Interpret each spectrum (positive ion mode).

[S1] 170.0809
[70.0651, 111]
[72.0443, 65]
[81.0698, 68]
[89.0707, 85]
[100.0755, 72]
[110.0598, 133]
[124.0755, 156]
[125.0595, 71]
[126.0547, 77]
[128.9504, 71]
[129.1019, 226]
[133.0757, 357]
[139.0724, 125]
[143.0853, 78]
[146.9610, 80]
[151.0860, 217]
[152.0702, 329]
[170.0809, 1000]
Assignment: Ion formula C8H12NO3+; adduct and structure open. Elutes at 39 s.
Peak assignments: m/z 70.0651 C4H8N+ (C4H4O3 lost) | m/z 72.0443 C3H6NO+ (C5H6O2 lost) | m/z 81.0698 C6H9+ (C2H3NO3 lost) | m/z 100.0755 C5H10NO+ (C3H2O2 lost) | m/z 110.0598 C6H8NO+ (C2H4O2 lost) | m/z 124.0755 C7H10NO+ (CH2O2 lost) | m/z 125.0595 C7H9O2+ (CH3NO lost) | m/z 126.0547 C6H8NO2+ (C2H4O lost) | m/z 152.0702 C8H10NO2+ (H2O lost) | m/z 170.0809 precursor

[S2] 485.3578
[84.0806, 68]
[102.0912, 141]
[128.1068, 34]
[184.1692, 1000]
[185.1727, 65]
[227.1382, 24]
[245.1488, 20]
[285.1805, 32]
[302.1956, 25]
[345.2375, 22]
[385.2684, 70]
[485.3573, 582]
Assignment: Ion formula probably C26H49N2O6+. Elutes at 39 s.
Peak assignments: m/z 84.0806 C5H10N+ | m/z 102.0912 C5H12NO+ | m/z 184.1692 C11H22NO+ | m/z 385.2684 C20H37N2O5+ (C6H12O lost) | m/z 485.3573 precursor
Structure candidates for C26H48N2O6 [M+H]+, most likely first: CC1(C)CC(O)CC(C)(C)N1CCOC(=O)CCC(=O)OCCN1C(C)(C)CC(O)CC1(C)C (in silico) 0.16 | other 0.84

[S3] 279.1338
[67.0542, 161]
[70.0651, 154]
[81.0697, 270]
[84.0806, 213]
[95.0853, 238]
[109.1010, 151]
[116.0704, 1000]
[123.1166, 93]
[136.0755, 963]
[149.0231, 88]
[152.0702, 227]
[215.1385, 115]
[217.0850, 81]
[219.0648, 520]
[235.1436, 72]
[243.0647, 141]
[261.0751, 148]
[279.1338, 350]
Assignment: Likely tyrosyl-proline, NC(Cc1ccc(O)cc1)C(=O)N1CCCC1C(=O)O or a close isomer (C14H18N2O4, [M+H]+). Class: Carboxylic acids and derivatives. Elutes at 40 s.
Peak assignments: m/z 67.0542 C5H7+ | m/z 70.0651 C4H8N+ | m/z 81.0697 C6H9+ (C8H10N2O4 lost) | m/z 84.0806 C5H10N+ (C9H9NO4 lost) | m/z 95.0853 C7H11+ (C7H8N2O4 lost) | m/z 109.1010 C8H13+ (C6H6N2O4 lost) | m/z 116.0704 C5H10NO2+ (C9H9NO2 lost) | m/z 123.1166 C9H15+ (C5H4N2O4 lost) | m/z 136.0755 C8H10NO+ (C6H9NO3 lost) | m/z 149.0231 C8H5O3+ (C6H14N2O lost) | m/z 152.0702 C8H10NO2+ (C6H9NO2 lost) | m/z 217.0850 C13H13O3+ (CH6N2O lost) | m/z 219.0648 C12H11O4+ (C2H8N2 lost) | m/z 235.1436 C13H19N2O2+ (CO2 lost) | m/z 279.1338 precursor
Structure candidates for C14H18N2O4 [M+H]+, most likely first: tyrosyl-proline, NC(Cc1ccc(O)cc1)C(=O)N1CCCC1C(=O)O 0.43 | other 0.57

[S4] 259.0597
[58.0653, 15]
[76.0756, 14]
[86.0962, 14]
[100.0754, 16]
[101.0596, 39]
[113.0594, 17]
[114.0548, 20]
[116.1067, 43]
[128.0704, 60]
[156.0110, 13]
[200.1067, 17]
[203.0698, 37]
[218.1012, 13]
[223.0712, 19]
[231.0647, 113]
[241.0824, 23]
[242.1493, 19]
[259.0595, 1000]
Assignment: Precursor loses CO to 231.0647. By mass alone: 128.0704 C6H10NO2+, 114.0548 C5H8NO2+, 101.0596 C5H9O2+, 100.0754 C5H10NO+, 76.0756 C3H10NO+, 58.0653 C3H8N+. Elutes at 40 s.

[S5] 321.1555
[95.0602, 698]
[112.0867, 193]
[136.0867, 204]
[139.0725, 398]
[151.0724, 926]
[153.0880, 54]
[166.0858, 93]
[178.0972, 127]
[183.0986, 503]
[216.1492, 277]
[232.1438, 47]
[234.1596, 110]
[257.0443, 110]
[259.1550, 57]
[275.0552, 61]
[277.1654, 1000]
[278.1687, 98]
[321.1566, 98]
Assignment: Precursor loses CO2 to 277.1654. By mass alone: 136.0867 C7H10N3+, 112.0867 C5H10N3+, 95.0602 C5H7N2+. Elutes at 41 s.

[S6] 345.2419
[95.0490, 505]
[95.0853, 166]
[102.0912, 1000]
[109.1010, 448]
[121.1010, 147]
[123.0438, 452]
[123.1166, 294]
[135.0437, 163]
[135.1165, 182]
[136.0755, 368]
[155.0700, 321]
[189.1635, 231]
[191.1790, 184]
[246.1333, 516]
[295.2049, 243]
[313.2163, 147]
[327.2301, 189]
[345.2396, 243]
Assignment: Ion formula C22H33O3+; adduct and structure open. Elutes at 42 s.
Peak assignments: m/z 95.0490 C6H7O+ | m/z 95.0853 C7H11+ | m/z 109.1010 C8H13+ | m/z 123.0438 C7H7O2+ | m/z 123.1166 C9H15+ | m/z 135.0437 C8H7O2+ | m/z 135.1165 C10H15+ | m/z 155.0700 C8H11O3+ (C14H22 lost) | m/z 189.1635 C14H21+ (C8H12O3 lost) | m/z 191.1790 C14H23+ (C8H10O3 lost) | m/z 295.2049 C21H27O+ (CH6O2 lost) | m/z 313.2163 C21H29O2+ (CH4O lost) | m/z 345.2396 precursor

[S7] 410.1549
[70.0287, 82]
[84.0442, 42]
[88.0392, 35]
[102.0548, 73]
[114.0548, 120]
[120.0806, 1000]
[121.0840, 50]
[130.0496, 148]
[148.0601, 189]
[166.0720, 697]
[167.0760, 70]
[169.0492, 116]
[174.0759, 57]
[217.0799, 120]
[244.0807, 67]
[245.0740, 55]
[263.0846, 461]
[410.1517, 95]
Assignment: Tentatively Phe-Asp-Glu, NC(Cc1ccccc1)C(=O)NC(CC(=O)O)C(=O)NC(CCC(=O)O)C(=O)O or a related isomer (C18H23N3O8, [M+H]+). Elutes at 42 s.
Peak assignments: m/z 70.0287 C3H4NO+ | m/z 84.0442 C4H6NO+ | m/z 102.0548 C4H8NO2+ | m/z 114.0548 C5H8NO2+ | m/z 120.0806 C8H10N+ | m/z 130.0496 C5H8NO3+ | m/z 148.0601 C5H10NO4+ | m/z 169.0492 C8H9O4+ | m/z 174.0759 C7H12NO4+ | m/z 244.0807 C10H14NO6+ (C8H10N2O2 lost) | m/z 410.1517 precursor
Structure candidates for C18H23N3O8 [M+H]+, most likely first: Phe-Asp-Glu, NC(Cc1ccccc1)C(=O)NC(CC(=O)O)C(=O)NC(CCC(=O)O)C(=O)O 0.64 | Asp-Phe-Glu, NC(CC(=O)O)C(=O)NC(Cc1ccccc1)C(=O)NC(CCC(=O)O)C(=O)O 0.03 | other 0.33

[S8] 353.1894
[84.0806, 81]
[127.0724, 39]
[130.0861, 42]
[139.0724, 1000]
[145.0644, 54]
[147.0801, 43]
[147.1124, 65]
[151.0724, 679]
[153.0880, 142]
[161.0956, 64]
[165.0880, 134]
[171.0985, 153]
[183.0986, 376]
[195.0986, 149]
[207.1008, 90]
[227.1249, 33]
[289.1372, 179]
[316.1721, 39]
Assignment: By mass alone: 147.1124 C6H15N2O2+, 84.0806 C5H10N+. Elutes at 43 s.

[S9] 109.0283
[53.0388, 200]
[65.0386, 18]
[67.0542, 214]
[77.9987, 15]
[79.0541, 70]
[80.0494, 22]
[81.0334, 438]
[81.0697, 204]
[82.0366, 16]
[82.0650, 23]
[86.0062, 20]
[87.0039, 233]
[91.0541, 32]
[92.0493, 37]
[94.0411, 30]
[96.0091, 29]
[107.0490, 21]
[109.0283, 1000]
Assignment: Tentatively 5-Hydroxymethyl-2-furancarboxaldehyde, O=Cc1ccc(CO)o1 or a related isomer (C6H6O3, [M+H-H2O]+). Elutes at 43 s.

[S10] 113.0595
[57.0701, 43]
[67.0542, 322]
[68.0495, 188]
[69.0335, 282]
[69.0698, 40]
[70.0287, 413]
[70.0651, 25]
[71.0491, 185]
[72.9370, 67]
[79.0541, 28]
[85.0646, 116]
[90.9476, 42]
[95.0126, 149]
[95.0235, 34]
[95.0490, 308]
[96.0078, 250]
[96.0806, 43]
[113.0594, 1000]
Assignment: Ion formula C6H9O2+; adduct and structure open. Elutes at 44 s.
Peak assignments: m/z 57.0701 C4H9+ (C2O2 lost) | m/z 67.0542 C5H7+ (CH2O2 lost) | m/z 69.0335 C4H5O+ (C2H4O lost) | m/z 69.0698 C5H9+ (CO2 lost) | m/z 71.0491 C4H7O+ (C2H2O lost) | m/z 85.0646 C5H9O+ (CO lost) | m/z 95.0490 C6H7O+ (H2O lost) | m/z 113.0594 precursor
Structure candidates for C6H10O3 [M+H-H2O]+, most likely first: (Hydroxyethyl)methacrylate, C=C(C)C(=O)OCCO 0.14 | other 0.86

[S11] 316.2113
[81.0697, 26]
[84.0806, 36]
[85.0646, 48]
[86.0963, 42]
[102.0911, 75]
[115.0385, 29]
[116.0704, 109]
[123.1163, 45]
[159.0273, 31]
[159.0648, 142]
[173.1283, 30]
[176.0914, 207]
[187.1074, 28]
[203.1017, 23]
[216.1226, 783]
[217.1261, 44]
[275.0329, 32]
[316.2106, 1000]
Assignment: [M+H]+ of C16H29NO5; best candidate, uncertain: COC(=O)CCC(=O)OCCN1C(C)(C)CC(O)CC1(C)C. Elutes at 45 s.
Peak assignments: m/z 84.0806 C5H10N+ | m/z 85.0646 C5H9O+ | m/z 86.0963 C5H12N+ | m/z 102.0911 C5H12NO+ | m/z 116.0704 C5H10NO2+ | m/z 123.1163 C9H15+ (C7H15NO5 lost) | m/z 159.0648 C7H11O4+ (C9H19NO lost) | m/z 176.0914 C7H14NO4+ (C9H16O lost) | m/z 216.1226 C10H18NO4+ (C6H12O lost) | m/z 316.2106 precursor
Structure candidates for C16H29NO5 [M+H]+, most likely first: COC(=O)CCC(=O)OCCN1C(C)(C)CC(O)CC1(C)C 0.63 | C=C(CC(=O)OC)OOCCN1C(C)(C)CC(O)CC1(C)C 0.06 | COC(=O)CCC(=O)OCCN1C(C)(C)CCC(O)C1(C)C 0.03 | other 0.28

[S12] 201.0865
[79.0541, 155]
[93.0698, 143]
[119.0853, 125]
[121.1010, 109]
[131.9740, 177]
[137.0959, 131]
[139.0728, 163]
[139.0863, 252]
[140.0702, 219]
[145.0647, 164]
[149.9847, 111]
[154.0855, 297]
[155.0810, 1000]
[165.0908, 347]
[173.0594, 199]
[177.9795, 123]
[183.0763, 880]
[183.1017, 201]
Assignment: C8H13N2O4+; most likely C8H12N2O4 as [M+H]+. No structure assigned. Elutes at 46 s.
Peak assignments: m/z 79.0541 C6H7+ (C2H6N2O4 lost) | m/z 93.0698 C7H9+ (CH4N2O4 lost) | m/z 139.0863 C7H11N2O+ (CH2O3 lost) | m/z 140.0702 C7H10NO2+ (CH3NO2 lost) | m/z 155.0810 C7H11N2O2+ (CH2O2 lost) | m/z 183.0763 C8H11N2O3+ (H2O lost)

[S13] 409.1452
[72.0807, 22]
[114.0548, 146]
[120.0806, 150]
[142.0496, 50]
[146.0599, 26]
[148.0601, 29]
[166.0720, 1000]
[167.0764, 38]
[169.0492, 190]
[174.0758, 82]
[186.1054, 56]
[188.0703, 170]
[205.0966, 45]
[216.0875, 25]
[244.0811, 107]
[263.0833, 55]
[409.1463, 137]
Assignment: By mass alone: 174.0758 C7H12NO4+, 169.0492 C8H9O4+, 166.0720 C6H8N5O+, 142.0496 C6H8NO3+, 120.0806 C8H10N+, 114.0548 C5H8NO2+. Formula candidates: C16H29N2O6S2+, score 0.11. Elutes at 47 s.

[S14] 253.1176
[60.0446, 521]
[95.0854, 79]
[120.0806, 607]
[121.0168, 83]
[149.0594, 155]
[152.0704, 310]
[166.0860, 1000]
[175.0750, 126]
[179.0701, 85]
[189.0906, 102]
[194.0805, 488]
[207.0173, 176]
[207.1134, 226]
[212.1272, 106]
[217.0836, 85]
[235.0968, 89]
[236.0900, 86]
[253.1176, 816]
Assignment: Likely Ser-phe, NC(CO)C(=O)NC(Cc1ccccc1)C(=O)O or a close isomer (C12H16N2O4, [M+H]+). Class: Carboxylic acids and derivatives. Elutes at 48 s.
Peak assignments: m/z 60.0446 C2H6NO+ (C10H11NO3 lost) | m/z 95.0854 C7H11+ (C5H6N2O4 lost) | m/z 120.0806 C8H10N+ (C4H7NO4 lost) | m/z 149.0594 C9H9O2+ (C3H8N2O2 lost) | m/z 152.0704 C8H10NO2+ (C4H7NO2 lost) | m/z 166.0860 C9H12NO2+ (C3H5NO2 lost) | m/z 175.0750 C11H11O2+ (CH6N2O2 lost) | m/z 179.0701 C10H11O3+ (C2H6N2O lost) | m/z 194.0805 C10H12NO3+ (C2H5NO lost) | m/z 253.1176 precursor
Structure candidates for C12H16N2O4 [M+H]+, most likely first: Ser-phe, NC(CO)C(=O)NC(Cc1ccccc1)C(=O)O 0.84 | other 0.16

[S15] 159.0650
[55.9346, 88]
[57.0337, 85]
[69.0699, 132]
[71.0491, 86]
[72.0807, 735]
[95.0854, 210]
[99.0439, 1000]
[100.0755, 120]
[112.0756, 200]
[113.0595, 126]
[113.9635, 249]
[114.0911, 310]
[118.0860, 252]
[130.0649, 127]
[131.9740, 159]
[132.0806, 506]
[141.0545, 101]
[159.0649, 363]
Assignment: C7H11O4+; most likely C7H10O4 as [M+H]+. No structure assigned. Elutes at 49 s.

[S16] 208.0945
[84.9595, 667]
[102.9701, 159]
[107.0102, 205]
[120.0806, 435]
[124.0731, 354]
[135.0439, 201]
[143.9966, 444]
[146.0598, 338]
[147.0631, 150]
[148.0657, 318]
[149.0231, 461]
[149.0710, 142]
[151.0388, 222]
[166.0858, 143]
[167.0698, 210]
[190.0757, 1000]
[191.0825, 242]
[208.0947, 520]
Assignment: Ion formula probably C9H15NNaO3+. Another ion of the same compound would help confirm this. Much of the strong signal is not assigned to this ion. Elutes at 49 s.

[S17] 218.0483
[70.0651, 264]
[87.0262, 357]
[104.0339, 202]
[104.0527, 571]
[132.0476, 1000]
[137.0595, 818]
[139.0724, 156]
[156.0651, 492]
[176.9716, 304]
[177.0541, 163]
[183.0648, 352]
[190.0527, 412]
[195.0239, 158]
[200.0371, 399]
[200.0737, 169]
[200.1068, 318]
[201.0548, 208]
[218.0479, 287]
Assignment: Ion formula probably C8H12NO4S+. Elutes at 51 s.
Peak assignments: m/z 70.0651 C4H8N+ (C4H4O4S lost) | m/z 87.0262 C4H7S+ (C4H5NO4 lost) | m/z 104.0339 C3H6NO3+ (C5H6OS lost) | m/z 104.0527 C4H10NS+ (C4H2O4 lost) | m/z 132.0476 C5H10NOS+ (C3H2O3 lost) | m/z 137.0595 C8H9O2+ (H3NO2S lost) | m/z 156.0651 C7H10NO3+ (CH2OS lost) | m/z 190.0527 C7H12NO3S+ (CO lost) | m/z 200.0371 C8H10NO3S+ (H2O lost) | m/z 218.0479 precursor

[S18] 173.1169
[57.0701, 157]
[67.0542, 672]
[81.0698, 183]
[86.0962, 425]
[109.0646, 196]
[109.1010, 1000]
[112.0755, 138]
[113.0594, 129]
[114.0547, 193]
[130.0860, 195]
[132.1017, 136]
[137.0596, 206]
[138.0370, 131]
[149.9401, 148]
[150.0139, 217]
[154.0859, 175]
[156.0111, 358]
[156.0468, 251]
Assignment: Precursor loses CH2O2 + H2O to 109.1010. By mass alone: 132.1017 C6H14NO2+, 130.0860 C6H12NO2+, 114.0547 C5H8NO2+, 113.0594 C6H9O2+, 112.0755 C6H10NO+, 109.1010 C8H13+, 81.0698 C6H9+, 67.0542 C5H7+, 57.0701 C4H9+. Elutes at 51 s.

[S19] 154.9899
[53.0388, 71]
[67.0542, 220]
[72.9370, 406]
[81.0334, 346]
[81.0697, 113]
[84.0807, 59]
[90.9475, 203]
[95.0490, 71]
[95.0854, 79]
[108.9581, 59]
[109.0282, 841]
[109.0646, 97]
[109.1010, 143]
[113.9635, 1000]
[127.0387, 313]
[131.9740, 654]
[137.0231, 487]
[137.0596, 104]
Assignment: Likely iron adduct ion: FeC4H7N2O+. Elutes at 51 s.

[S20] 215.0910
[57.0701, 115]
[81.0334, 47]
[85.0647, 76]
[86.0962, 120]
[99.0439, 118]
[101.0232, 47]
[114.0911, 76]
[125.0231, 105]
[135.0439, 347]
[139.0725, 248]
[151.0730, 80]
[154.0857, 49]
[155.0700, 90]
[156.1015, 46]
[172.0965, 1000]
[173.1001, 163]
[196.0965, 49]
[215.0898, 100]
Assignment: By mass alone: 155.0700 C8H11O3+, 125.0231 C6H5O3+, 99.0439 C5H7O2+, 85.0647 C5H9O+, 57.0701 C4H9+. Elutes at 52 s.

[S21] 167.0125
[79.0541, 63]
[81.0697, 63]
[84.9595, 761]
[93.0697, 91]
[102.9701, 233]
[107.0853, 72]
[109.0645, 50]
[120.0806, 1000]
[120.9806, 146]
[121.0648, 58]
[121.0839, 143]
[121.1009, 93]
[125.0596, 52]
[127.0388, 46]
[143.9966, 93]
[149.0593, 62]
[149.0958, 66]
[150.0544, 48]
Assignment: Likely inorganic or metal-containing ion. A better scan would help confirm this. Elutes at 52 s.

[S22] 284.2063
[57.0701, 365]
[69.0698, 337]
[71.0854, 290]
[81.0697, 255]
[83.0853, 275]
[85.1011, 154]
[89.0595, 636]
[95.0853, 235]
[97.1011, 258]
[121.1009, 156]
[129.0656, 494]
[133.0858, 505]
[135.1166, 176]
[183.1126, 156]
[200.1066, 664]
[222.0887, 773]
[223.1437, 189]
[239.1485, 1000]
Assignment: C12H30NO6+; most likely C12H26O6 as [M+NH4]+. No structure assigned. A better scan would help confirm this. Elutes at 53 s.
Peak assignments: m/z 57.0701 C4H9+ | m/z 69.0698 C5H9+ | m/z 71.0854 C5H11+ | m/z 81.0697 C6H9+ | m/z 83.0853 C6H11+ | m/z 85.1011 C6H13+ (C6H17NO6 lost) | m/z 89.0595 C4H9O2+ (C8H21NO4 lost) | m/z 95.0853 C7H11+ (C5H19NO6 lost) | m/z 97.1011 C7H13+ (C5H17NO6 lost) | m/z 133.0858 C6H13O3+ (C6H17NO3 lost) | m/z 135.1166 C10H15+ (C2H15NO6 lost) | m/z 239.1485 C10H23O6+ (C2H7N lost)
Structure candidates for C12H26O6 [M+NH4]+, most likely first: 3,6,9,12,15-Pentaoxaheptadecan-1-ol, CCOCCOCCOCCOCCOCCO 0.25 | other 0.75

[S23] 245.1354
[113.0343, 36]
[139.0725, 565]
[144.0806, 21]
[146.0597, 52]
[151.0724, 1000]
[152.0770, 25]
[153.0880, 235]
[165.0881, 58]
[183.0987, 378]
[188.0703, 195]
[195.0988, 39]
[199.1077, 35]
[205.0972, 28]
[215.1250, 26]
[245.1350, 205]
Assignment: Ion formula probably C8H17N6O3+. Class: Organooxygen compounds. Elutes at 53 s.
Peak assignments: m/z 165.0881 C6H9N6+ (C2H8O3 lost) | m/z 183.0987 C6H11N6O+ (C2H6O2 lost) | m/z 245.1350 precursor
Structure candidates for C8H16N6O3 [M+H]+, most likely first: COCNc1nc(NCO)nc(NCOC)n1 0.30 | COCN(COC)c1nc(N)nc(NCO)n1 0.11 | COCNc1nc(N)nc(N(CO)COC)n1 0.06 | other 0.53

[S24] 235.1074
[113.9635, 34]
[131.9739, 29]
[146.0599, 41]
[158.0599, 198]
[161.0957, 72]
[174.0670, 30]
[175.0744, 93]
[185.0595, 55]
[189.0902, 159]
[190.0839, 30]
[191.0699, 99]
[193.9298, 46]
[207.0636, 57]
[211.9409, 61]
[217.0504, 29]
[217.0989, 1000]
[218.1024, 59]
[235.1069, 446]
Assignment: Ion formula probably C12H15N2O3+. A better scan would help confirm this. Elutes at 55 s.

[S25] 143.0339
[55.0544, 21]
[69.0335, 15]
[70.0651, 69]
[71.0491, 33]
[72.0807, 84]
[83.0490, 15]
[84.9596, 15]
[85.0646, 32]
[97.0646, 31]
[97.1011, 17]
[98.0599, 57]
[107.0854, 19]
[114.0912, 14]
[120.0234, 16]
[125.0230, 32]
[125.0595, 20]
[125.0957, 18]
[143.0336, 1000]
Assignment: Precursor loses H2O to 125.0230, C2H2O3 to 69.0335. By mass alone: 125.0230 C6H5O3+, 83.0490 C5H7O+, 71.0491 C4H7O+, 69.0335 C4H5O+, 55.0544 C4H7+. Elutes at 56 s.

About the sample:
Species: Alternaria
Instrument: Q Exactive
Material: fungal culture extract
Extract: ethyl acetate
Method: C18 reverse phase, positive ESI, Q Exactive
Time: 3 weeks
Dataset: Chemical and Genetic Fungal Diversity
